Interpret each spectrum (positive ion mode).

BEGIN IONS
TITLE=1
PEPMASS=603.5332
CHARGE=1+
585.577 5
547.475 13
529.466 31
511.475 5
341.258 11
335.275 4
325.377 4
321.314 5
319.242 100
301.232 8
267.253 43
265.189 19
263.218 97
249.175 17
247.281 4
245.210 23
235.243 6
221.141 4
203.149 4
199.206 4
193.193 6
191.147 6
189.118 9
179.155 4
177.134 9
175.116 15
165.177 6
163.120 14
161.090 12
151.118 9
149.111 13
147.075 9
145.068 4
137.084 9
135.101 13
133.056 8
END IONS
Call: Best ion formula, uncertain: C39H71O4+. A better scan would help confirm this. Elutes at 1021 s.

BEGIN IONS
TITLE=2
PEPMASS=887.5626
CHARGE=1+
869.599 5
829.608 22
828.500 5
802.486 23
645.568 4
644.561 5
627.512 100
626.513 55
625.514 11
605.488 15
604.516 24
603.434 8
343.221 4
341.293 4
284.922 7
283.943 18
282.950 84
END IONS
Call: Likely the lipid PI 38:4 (C47H83O13P, [M+H]+). A better scan would help confirm this. Confidence 0.77. Elutes at 1024 s.
Peak assignments: 605.488 C34H70O6P+; 625.514 C34H74O7P+

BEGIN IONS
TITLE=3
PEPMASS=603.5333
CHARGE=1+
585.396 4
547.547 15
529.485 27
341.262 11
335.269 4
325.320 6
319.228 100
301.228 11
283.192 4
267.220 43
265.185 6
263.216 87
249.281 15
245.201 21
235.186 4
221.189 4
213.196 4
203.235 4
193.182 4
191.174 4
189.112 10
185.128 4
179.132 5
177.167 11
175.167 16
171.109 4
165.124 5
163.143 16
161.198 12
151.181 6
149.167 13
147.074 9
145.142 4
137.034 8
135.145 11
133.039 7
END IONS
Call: Best ion formula, uncertain: C39H71O4+. Some main peaks are unassigned, so the spectrum may be mixed. Elutes at 1029 s.

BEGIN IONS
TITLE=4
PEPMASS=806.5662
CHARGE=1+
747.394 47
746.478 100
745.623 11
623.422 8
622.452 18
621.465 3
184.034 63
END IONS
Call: Best ion formula, uncertain: C46H81NO8P+. A better scan would help confirm this. Some main peaks are unassigned, so the spectrum may be mixed. Elutes at 1043 s.

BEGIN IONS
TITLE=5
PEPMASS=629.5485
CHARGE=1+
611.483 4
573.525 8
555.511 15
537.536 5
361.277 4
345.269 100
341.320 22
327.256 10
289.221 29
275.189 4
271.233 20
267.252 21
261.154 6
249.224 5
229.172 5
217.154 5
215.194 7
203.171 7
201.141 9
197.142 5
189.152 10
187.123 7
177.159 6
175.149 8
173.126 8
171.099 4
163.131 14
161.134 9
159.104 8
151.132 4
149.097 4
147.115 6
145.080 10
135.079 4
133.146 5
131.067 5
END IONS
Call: Best ion formula, uncertain: C41H73O4+. Some main peaks are unassigned, so the spectrum may be mixed. Elutes at 1056 s.

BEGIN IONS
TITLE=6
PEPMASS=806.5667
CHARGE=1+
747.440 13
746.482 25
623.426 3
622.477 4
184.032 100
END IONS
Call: Best ion formula, uncertain: C46H81NO8P+. A better scan would help confirm this. Elutes at 1061 s.

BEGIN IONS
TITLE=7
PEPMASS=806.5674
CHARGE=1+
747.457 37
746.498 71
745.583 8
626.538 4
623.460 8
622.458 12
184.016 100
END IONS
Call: Best ion formula, uncertain: C46H81NO8P+. Confidence 0.65. Elutes at 1070 s.
Peak assignments: 184.016 C7H7NO3P+; 622.458 C36H65NO5P+

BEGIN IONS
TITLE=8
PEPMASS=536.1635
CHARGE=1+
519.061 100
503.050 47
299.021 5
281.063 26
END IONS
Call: Reads as siloxane background ion. A better scan would help confirm this. Confidence 0.93. Elutes at 1108 s.

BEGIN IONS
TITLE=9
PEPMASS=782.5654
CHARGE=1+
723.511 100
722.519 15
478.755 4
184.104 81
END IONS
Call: Best ion formula, uncertain: C44H81NO8P+. A better scan would help confirm this. Some main peaks are unassigned, so the spectrum may be mixed. Elutes at 1123 s.

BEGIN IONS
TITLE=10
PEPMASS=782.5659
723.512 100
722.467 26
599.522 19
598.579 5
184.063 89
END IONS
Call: Best ion formula, uncertain: C44H81NO8P+. Some main peaks are unassigned, so the spectrum may be mixed. Elutes at 1132 s.

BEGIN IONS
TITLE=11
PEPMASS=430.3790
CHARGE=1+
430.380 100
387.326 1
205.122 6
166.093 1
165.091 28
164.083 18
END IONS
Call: Tentative formulas, best first: C25H53NO2P+ (score 0.09, explains 94%). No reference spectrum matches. Elutes at 1177 s.

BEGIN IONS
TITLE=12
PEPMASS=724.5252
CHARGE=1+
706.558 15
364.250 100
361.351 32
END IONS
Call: Ion formula C41H75NO7P+; adduct and structure open. A better scan would help confirm this. Elutes at 1198 s.

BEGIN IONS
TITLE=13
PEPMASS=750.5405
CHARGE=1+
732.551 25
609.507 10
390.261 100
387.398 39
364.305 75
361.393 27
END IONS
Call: Best ion formula, uncertain: C43H77NO7P+. A better scan would help confirm this. Elutes at 1203 s.

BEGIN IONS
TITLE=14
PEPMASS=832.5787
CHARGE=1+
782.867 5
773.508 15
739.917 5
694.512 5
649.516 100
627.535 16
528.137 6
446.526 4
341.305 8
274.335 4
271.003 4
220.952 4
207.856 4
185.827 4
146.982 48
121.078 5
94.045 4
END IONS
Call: Ion formula C46H84NNaO8P+; adduct and structure open. Likely class: Glycerophospholipids. Confidence 0.91. Elutes at 1227 s.
Peak assignments: 146.982 C2H5NaO4P+; 341.305 C21H41O3+; 627.535 C41H71O4+; 694.512 C38H74NNaO6P+; 773.508 C43H75NaO8P+ loss of C3H9N

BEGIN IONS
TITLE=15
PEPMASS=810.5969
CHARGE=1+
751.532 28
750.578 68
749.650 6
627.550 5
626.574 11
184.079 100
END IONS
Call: Best ion formula, uncertain: C46H85NO8P+. A better scan would help confirm this. Elutes at 1237 s.

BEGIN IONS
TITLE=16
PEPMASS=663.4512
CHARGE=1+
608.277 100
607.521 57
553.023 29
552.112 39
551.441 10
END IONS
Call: Ion formula C42H64O4P+; adduct and structure open. A better scan would help confirm this. Some main peaks are unassigned, so the spectrum may be mixed. Elutes at 1251 s.

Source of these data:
Organism or sample type: Homo sapiens
Sample metadata: extract: modified Folch chloroform/methanol; material: plasma; method: LC-MS positive mode, Orbitrap Velos, CSH column
Study: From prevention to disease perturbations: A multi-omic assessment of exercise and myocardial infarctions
